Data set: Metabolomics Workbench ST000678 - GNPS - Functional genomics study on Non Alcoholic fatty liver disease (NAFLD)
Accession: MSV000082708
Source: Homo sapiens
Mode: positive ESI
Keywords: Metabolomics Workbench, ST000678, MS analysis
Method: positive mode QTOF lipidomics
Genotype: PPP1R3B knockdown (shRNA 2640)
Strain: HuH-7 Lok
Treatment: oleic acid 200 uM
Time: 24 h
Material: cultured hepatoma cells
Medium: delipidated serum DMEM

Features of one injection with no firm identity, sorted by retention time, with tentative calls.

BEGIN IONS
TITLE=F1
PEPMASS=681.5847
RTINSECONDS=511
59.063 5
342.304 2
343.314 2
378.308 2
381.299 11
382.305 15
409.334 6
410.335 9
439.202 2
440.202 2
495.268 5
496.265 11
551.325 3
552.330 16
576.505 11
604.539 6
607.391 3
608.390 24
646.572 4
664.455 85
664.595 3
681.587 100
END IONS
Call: Tentative composition C41H78NO6+. The selected precursor is its M+1 isotope peak.

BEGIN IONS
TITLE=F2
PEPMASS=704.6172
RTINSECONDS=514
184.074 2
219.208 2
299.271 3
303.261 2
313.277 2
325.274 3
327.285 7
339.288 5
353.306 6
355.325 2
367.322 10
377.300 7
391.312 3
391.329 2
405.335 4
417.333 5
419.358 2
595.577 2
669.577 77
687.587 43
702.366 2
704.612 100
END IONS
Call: Precursor loses NH3 to 687.587, H2O + NH3 to 669.577. Ranked ion formulas (unconfirmed): C42H83NNaO5+ (score 0.11, explains 85%). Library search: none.

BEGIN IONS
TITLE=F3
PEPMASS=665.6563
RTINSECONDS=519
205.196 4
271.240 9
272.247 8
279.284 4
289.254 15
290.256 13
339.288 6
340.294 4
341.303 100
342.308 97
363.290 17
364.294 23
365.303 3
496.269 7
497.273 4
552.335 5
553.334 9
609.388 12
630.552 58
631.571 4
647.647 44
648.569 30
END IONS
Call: Precursor loses H2O to 647.647. Fragments: 647.647 C42H83N2O2+, 363.290 C23H39O3+, 341.303 C21H41O3+, 339.288 C21H39O3+, 289.254 C20H33O+, 205.196 C15H25+. Tentative composition C42H85N2O3+.

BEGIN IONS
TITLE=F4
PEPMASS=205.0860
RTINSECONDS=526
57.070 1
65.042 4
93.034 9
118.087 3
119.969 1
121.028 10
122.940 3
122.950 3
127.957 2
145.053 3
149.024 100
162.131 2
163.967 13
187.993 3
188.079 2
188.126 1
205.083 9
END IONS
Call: Precursor loses C4H8 to 149.024. Peaks explained: 149.024 C8H5O3+, 121.028 C7H5O2+, 93.034 C6H5O+. [M+H-H2O]+ of C12H14O4; probably Monobutyl phthalate, CCCCOC(=O)c1ccccc1C(=O)O or a near isomer. Class: Benzene and substituted derivatives. Estimated probability 0.82.
Chance of each structure for C12H14O4 [M+H-H2O]+: 0.39 Monobutyl phthalate, CCCCOC(=O)c1ccccc1C(=O)O; 0.61 none of these

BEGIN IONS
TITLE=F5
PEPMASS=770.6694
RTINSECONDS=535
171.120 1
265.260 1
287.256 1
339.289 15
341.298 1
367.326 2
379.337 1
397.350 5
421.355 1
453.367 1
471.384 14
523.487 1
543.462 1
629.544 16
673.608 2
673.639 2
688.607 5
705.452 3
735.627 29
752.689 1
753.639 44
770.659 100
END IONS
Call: Precursor loses NH3 to 753.639. Assigned ions: 753.639 C49H85O5+, 735.627 C49H83O4+. Ion C49H88NO5+, likely [M+NH4]+ of C49H84O5; structure open. Estimated probability 0.87.

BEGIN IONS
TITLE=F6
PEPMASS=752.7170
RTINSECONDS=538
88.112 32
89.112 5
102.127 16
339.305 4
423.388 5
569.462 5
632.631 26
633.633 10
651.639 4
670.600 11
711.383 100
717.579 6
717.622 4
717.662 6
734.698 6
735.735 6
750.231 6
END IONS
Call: By mass alone: 102.127 C6H16N+, 88.112 C5H14N+. Formula: undetermined. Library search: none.

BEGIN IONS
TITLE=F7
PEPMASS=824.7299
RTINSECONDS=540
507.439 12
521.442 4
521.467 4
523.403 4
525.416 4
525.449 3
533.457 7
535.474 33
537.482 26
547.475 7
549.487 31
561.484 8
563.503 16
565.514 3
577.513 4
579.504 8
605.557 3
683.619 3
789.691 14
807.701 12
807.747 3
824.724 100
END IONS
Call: Precursor loses NH3 to 807.701, H2O + NH3 to 789.691. Formula: undetermined. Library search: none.

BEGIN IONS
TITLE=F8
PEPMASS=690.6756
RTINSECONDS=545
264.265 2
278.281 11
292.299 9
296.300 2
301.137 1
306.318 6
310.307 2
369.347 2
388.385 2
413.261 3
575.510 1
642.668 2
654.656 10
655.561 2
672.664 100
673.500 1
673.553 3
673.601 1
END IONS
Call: Precursor loses H2O to 672.664. Ranked ion formulas (unconfirmed): C45H88NO3+ (score 0.89, explains 45%). Top candidate: [M+H]+ of C45H87NO3. Under C45H88NO3+: fragments: 672.664 C45H86NO2+, 654.656 C45H84NO+, 292.299 C20H38N+. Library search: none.
